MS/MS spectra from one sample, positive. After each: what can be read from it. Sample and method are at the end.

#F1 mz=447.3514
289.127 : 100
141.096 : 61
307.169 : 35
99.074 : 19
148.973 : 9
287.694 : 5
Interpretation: Ion formula probably C28H47O4+. Some main peaks are unassigned, so the spectrum may be mixed. Elutes at 78.0 min.

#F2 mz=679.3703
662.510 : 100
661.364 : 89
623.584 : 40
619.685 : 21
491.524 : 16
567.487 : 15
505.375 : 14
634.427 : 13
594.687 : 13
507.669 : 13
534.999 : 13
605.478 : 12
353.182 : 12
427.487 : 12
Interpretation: Losses from the precursor: H2O to 661.364. No confident formula. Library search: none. Elutes at 78.0 min.

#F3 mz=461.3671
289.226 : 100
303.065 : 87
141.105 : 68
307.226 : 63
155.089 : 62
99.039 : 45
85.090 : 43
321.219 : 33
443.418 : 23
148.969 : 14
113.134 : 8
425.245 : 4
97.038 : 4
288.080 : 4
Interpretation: Fragments with one fitting formula: 141.105 C7H13N2O+, 113.134 C8H17+. No confident formula. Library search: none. Elutes at 79.6 min.

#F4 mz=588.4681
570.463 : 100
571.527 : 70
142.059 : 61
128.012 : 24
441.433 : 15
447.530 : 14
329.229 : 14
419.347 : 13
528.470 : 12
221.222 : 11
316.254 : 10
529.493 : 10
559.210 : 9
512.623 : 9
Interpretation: Ion formula probably C36H62NO5+. Elutes at 80.0 min.

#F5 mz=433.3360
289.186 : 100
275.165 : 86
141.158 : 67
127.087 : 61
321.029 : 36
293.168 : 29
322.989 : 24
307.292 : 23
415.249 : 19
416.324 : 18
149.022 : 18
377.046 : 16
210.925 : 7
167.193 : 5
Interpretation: Ion formula probably C27H45O4+. Some main peaks are unassigned, so the spectrum may be mixed. Elutes at 82.4 min.

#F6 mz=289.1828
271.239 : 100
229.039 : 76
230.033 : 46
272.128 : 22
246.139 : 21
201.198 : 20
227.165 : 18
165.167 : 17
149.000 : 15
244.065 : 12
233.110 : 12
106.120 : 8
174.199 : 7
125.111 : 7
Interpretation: Fragments with one fitting formula: 174.199 C9H24N3+, 165.167 C12H21+. No confident formula. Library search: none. Elutes at 82.6 min.

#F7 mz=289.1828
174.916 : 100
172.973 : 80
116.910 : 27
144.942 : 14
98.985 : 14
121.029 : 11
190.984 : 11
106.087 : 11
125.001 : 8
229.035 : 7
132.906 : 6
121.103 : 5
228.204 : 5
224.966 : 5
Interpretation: Fragments with one fitting formula: 121.103 C9H13+. No confident formula. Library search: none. Elutes at 83.9 min.

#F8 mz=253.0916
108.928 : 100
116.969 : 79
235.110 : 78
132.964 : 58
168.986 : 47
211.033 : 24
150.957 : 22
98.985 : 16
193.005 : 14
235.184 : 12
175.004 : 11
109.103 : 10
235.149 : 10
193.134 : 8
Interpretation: Fragments with one fitting formula: 109.103 C8H13+. No confident formula. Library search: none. Elutes at 84.5 min.

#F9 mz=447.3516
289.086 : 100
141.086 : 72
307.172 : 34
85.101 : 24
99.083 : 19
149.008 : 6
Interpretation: Fragments with one fitting formula: 99.083 C6H11O+, 85.101 C6H13+. No confident formula. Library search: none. Elutes at 84.6 min.

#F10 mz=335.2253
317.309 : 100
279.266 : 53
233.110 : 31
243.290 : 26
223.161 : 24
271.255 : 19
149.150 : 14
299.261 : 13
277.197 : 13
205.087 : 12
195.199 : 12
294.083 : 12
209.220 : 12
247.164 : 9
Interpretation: Ion formula probably C20H31O4+. A better scan would help confirm this. Some main peaks are unassigned, so the spectrum may be mixed. Elutes at 85.0 min.

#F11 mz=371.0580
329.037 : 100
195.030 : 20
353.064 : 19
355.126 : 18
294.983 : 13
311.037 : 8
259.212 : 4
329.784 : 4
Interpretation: Ranked ion formulas (unconfirmed): C14H15N2O8S+ (62% of fragment height). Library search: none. Elutes at 85.1 min.

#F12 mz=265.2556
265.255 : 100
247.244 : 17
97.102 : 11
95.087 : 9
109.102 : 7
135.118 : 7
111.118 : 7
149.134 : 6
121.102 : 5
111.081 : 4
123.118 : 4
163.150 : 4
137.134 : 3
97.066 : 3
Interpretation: Ion formula C18H33O+; adduct and structure open. Class: Fatty Acyls. (p = 1.00). Elutes at 85.6 min.
Assigned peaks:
- 265.255: C18H33O+ precursor
- 247.244: C18H31+ (loss of H2O)
- 163.150: C12H19+
- 149.134: C11H17+
- 137.134: C10H17+
- 135.118: C10H15+
- 123.118: C9H15+
- 121.102: C9H13+
- 111.118: C8H15+
- 111.081: C7H11O+
- 109.102: C8H13+
- 97.102: C7H13+
- 97.066: C6H9O+
- 95.087: C7H11+

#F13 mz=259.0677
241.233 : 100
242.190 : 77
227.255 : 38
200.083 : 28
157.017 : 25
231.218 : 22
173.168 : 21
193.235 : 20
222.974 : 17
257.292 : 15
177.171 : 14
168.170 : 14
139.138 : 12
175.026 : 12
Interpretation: No confident formula. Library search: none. Elutes at 85.8 min.

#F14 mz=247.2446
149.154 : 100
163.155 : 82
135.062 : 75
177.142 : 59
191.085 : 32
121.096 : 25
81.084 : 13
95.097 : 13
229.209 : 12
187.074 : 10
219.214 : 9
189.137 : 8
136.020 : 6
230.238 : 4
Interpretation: Ion formula C18H31+; adduct and structure open. A better scan would help confirm this. Some main peaks are unassigned, so the spectrum may be mixed. Elutes at 85.9 min.

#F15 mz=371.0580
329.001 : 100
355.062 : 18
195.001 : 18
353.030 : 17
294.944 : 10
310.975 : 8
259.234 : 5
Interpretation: Likely metal adduct ion. A better scan would help confirm this. (p = 0.73). Elutes at 86.2 min.

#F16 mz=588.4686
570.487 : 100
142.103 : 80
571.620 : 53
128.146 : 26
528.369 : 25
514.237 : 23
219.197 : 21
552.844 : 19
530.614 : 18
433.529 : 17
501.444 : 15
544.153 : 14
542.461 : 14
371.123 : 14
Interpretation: Losses from the precursor: CH2O2 to 542.461. Fragments with one fitting formula: 128.146 C8H18N+. No confident formula. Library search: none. Elutes at 86.7 min.

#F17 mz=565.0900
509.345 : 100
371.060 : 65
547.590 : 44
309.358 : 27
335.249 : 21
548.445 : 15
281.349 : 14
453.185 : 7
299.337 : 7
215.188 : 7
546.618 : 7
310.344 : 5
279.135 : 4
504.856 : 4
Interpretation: Ion formula probably C16H27N2O16P2+. Some main peaks are unassigned, so the spectrum may be mixed. Elutes at 87.7 min.

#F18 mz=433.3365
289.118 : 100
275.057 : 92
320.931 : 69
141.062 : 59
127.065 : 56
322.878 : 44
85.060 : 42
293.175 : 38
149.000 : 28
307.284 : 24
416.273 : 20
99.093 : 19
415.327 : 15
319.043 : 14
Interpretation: Losses from the precursor: H2O to 415.327. Fragments with one fitting formula: 99.093 C5H11N2+. No confident formula. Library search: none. Elutes at 89.0 min.

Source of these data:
Sample origin: Mus musculus
MS platform: LTQ Orbitrap Velos
Study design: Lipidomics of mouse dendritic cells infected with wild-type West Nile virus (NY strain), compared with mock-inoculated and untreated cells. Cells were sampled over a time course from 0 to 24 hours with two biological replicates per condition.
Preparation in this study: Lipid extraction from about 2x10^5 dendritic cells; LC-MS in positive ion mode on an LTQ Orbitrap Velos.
Time: 0 h
Material: dendritic cells
Method: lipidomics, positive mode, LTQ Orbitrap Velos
Treatment: untreated
Data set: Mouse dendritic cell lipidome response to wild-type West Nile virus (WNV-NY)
